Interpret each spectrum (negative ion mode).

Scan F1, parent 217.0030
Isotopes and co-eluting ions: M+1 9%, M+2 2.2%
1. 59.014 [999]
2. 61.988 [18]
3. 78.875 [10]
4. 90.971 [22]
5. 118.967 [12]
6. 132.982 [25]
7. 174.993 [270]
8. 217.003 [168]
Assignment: Losses from the precursor: C2H2O to 174.993. Low-mass fragments fit 59.014 C2H3O2-. Candidate ion formulas, none certain: C4H11O6P2- 0.15. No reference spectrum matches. Retention time: 6.4 min. Collision energy 77.

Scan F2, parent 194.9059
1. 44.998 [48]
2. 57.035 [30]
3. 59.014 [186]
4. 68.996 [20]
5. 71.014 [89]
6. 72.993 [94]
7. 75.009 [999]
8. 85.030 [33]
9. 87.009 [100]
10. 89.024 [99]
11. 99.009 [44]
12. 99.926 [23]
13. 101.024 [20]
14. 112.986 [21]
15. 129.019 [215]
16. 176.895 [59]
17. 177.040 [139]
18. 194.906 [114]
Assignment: Likely inorganic or metal-containing ion. A better scan would help confirm this. Confidence 0.78. The spectrum may be mixed. Retention time: 6.4 min. Collision energy 77.

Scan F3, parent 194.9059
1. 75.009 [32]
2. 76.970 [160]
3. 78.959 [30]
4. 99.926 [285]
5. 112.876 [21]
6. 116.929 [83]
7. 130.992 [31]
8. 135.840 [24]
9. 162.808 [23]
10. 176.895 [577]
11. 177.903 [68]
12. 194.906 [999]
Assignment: Likely inorganic or metal-containing ion. Confidence 0.80. Retention time: 6.3 min. Collision energy 77.

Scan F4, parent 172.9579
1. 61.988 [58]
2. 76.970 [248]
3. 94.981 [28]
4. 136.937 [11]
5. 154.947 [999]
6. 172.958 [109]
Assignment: Likely inorganic or metal-containing ion. Confidence 0.80. Retention time: 6.4 min. Collision energy 77.

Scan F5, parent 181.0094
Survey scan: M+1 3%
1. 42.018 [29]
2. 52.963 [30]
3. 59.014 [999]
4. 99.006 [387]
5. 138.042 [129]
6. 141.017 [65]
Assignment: Probably not a sample metabolite as such: salt cluster ion, C4H7O5Na2-. Confidence 0.97. Retention time: 6.3 min. Collision energy 77.

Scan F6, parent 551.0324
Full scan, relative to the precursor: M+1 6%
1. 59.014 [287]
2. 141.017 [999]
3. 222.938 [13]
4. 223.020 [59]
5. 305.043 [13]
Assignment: Probably not a sample metabolite as such: salt cluster ion, C14H21O14Na6-. Confidence 0.94. Retention time: 6.5 min. Collision energy 77.

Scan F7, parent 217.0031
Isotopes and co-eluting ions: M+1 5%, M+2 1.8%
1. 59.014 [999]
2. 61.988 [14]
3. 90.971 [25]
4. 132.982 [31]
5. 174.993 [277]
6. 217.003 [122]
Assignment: Losses from the precursor: C2H2O to 174.993. Low-mass fragments fit 59.014 C2H3O2-. Candidate ion formulas, none certain: C4H11O6P2- 0.11. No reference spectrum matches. Retention time: 6.3 min. Collision energy 77.

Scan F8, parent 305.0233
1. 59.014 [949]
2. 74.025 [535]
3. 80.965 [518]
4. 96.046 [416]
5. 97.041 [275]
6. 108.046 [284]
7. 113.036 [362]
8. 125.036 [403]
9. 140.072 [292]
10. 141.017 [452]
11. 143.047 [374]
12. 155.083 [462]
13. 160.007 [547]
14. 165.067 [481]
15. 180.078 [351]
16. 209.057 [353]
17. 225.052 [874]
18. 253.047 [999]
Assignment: Probably not a sample metabolite as such: salt cluster ion, C8H12O8Na3-. A better scan would help confirm this. Confidence 0.95. The spectrum may be mixed. Retention time: 6.3 min. Collision energy 77.

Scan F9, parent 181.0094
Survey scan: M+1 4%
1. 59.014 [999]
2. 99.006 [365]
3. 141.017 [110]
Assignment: Probably not a sample metabolite as such: salt cluster ion, C4H7O5Na2-. Confidence 0.97. Retention time: 6.5 min. Collision energy 77.

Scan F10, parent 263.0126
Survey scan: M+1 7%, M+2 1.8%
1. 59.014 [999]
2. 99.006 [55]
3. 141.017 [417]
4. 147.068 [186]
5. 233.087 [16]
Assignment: Probably not a sample metabolite as such: salt cluster ion, C6H10O7Na3-. Confidence 0.97. Retention time: 6.4 min. Collision energy 77.

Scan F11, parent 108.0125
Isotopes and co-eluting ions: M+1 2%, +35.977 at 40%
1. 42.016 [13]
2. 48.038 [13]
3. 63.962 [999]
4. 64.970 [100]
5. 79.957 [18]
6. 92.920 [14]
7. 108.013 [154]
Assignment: [M-H]- of C2H7NO2S; best candidate, uncertain: Hypotaurine, NCCS(=O)O. Confidence 0.61. Retention time: 6.4 min. Collision energy 77.
Structure candidates for C2H7NO2S [M-H]-, most likely first: Hypotaurine, NCCS(=O)O (61%) | other (39%)
Peak formulas, by exact mass: 64.970 HO2S- (C2H5N lost) | 108.013 precursor

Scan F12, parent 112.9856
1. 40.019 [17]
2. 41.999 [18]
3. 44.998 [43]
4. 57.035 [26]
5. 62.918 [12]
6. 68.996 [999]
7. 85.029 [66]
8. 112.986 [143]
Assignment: [M-H]- of C2HF3O2, probably Trifluoroacetic acid, O=C(O)C(F)(F)F. Confidence 0.82. Retention time: 6.4 min. Collision energy 77.
Structure candidates for C2HF3O2 [M-H]-, most likely first: Trifluoroacetic acid, O=C(O)C(F)(F)F (82%) | other (18%)
Peak formulas, by exact mass: 68.996 CF3- (CO2 lost) | 112.986 precursor

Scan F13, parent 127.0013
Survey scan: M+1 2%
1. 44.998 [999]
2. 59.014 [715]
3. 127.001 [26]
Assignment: Probably not a sample metabolite as such: salt cluster ion, C3H4O4Na-. Confidence 0.97. Retention time: 6.5 min. Collision energy 77.

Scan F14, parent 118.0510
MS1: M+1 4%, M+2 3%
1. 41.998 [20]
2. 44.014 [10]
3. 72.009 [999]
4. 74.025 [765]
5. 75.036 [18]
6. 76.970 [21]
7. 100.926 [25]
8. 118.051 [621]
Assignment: [M-H]- of C4H9NO3, probably threonine, CC(O)C(N)C(=O)O. Confidence 0.85. Retention time: 6.4 min. Collision energy 77.
Structure candidates for C4H9NO3 [M-H]-, most likely first: threonine, CC(O)C(N)C(=O)O (85%) | 2,3-dihydroxybutanamide, CC(O)C(O)C(N)=O (6%) | other (9%)
Peak formulas, by exact mass: 72.009 C2H2NO2- (C2H6O lost) | 74.025 C2H4NO2- glycinate | 118.051 precursor

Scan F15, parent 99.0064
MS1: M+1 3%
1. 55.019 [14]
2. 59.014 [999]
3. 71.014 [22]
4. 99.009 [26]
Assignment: Likely formula C4H4O3 ([M-H]-, ion C4H3O3-). Confidence 0.84. Retention time: 6.3 min. Collision energy 77.

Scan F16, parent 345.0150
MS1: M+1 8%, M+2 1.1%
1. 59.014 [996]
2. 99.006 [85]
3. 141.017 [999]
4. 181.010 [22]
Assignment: Probably not a sample metabolite as such: salt cluster ion, C8H13O9Na4-. Confidence 0.91. Retention time: 6.5 min. Collision energy 77.

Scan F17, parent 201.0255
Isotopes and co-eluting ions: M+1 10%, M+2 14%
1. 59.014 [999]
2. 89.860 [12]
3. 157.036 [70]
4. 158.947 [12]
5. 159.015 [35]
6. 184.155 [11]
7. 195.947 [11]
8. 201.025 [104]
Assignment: Candidate ion formulas, none certain: C5H13O4S2- 0.11. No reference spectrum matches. Retention time: 6.3 min. Collision energy 77.

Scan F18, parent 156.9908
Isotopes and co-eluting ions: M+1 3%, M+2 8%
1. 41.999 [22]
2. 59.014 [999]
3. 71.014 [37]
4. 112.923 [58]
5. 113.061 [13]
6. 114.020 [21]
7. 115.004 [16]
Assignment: Losses from the precursor: H3PO4 to 59.014. Low-mass fragments fit 59.014 C2H3O2-. No formula scored well. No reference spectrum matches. Retention time: 6.4 min. Collision energy 77.

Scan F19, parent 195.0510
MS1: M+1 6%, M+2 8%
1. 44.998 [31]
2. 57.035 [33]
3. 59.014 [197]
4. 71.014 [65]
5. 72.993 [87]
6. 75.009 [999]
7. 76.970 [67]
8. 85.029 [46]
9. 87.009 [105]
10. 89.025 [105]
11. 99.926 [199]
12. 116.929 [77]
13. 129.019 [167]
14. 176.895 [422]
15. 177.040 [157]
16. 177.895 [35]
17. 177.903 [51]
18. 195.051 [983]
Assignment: [M-H]- of C6H12O7; probably Gluconic acid, O=C(O)C(O)C(O)C(O)C(O)CO or a near isomer. Class: Organooxygen compounds. Confidence 0.86. Retention time: 6.4 min. Collision energy 77.
Structure candidates for C6H12O7 [M-H]-, most likely first: Gluconic acid, O=C(O)C(O)C(O)C(O)C(O)CO (86%) | other (14%)
Peak formulas, by exact mass: 59.014 C2H3O2- | 71.014 C3H3O2- | 72.993 C2HO3- | 75.009 C2H3O3- | 85.029 C4H5O2- | 87.009 C3H3O3- | 89.025 C3H5O3- | 129.019 C5H5O4- (CH6O3 lost) | 177.040 C6H9O6- (H2O lost) | 195.051 precursor

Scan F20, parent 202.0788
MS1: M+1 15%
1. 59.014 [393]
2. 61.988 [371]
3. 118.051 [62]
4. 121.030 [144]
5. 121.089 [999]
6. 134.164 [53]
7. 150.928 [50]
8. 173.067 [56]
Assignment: No formula scored well. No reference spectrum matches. Retention time: 6.4 min. Collision energy 77.

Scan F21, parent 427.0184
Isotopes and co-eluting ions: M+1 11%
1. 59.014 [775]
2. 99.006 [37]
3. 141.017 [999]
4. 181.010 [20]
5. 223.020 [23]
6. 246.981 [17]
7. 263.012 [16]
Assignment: Probably not a sample metabolite as such: salt cluster ion, C10H16O11Na5-. Confidence 0.88. Retention time: 6.5 min. Collision energy 77.

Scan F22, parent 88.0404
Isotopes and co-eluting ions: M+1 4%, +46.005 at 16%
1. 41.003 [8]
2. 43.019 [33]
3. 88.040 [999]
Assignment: [M-H]- of C3H7NO2; best candidate, uncertain: Lactamide, CC(O)C(N)=O. Confidence 0.66. Retention time: 6.5 min. Collision energy 77.
Structure candidates for C3H7NO2 [M-H]-, most likely first: Lactamide, CC(O)C(N)=O (66%) | Alanine, CC(N)C(=O)O (4%) | other (30%)
Peak formulas, by exact mass: 41.003 C2HO- (CH5NO lost) | 43.019 C2H3O- (CH3NO lost) | 88.040 precursor

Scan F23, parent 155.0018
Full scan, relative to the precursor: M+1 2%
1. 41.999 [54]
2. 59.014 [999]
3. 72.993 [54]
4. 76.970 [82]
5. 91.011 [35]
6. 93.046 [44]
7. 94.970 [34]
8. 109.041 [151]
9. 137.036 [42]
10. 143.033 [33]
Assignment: Candidate ion formulas, none certain: C3H7O5S- 0.60. If right, neutral C3H8O5S, [M-H]-. Under C3H7O5S-: main product ions: 76.970 CHO2S-, 72.993 C2HO3-, 59.014 C2H3O2-. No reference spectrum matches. Retention time: 6.3 min. Collision energy 77.

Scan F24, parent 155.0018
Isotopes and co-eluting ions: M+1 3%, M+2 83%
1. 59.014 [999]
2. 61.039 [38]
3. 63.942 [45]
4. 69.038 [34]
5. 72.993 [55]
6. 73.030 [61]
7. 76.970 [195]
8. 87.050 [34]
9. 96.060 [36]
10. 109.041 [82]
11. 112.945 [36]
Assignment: Candidate ion formulas, none certain: C3H7O5S- 0.73. If right, neutral C3H8O5S, [M-H]-. Under C3H7O5S-: fragment formulas: 76.970 CHO2S-, 73.030 C3H5O2-, 72.993 C2HO3-, 59.014 C2H3O2-. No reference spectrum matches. Retention time: 6.4 min. Collision energy 77.

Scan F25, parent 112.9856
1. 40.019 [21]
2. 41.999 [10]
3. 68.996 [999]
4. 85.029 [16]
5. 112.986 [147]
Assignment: [M-H]- of C2HF3O2, probably Trifluoroacetic acid, O=C(O)C(F)(F)F. Class: Carboxylic acids and derivatives. Confidence 0.82. Retention time: 6.3 min. Collision energy 77.
Structure candidates for C2HF3O2 [M-H]-, most likely first: Trifluoroacetic acid, O=C(O)C(F)(F)F (82%) | other (18%)
Peak formulas, by exact mass: 68.996 CF3- (CO2 lost) | 112.986 precursor

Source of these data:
Species: Mus musculus
Instrument: Thermo orbitrap exploris 240
Preparation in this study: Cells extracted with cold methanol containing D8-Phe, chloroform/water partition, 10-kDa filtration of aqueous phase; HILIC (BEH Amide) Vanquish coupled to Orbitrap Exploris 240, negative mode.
Study design: Differentiated mouse brown adipocytes, control (empty vector) and MBC knockout, were traced with 13C-labelled branched-chain amino acids (Leu, Ile, Val) to follow carbon flux. Cells were collected at 2, 6 and 24 h after switching to the tracer medium, with unlabeled control cells.
Time: 24 h
Treatment: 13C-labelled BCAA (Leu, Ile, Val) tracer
Genotype: control (empty vector)
Material: differentiated brown adipocytes
Title: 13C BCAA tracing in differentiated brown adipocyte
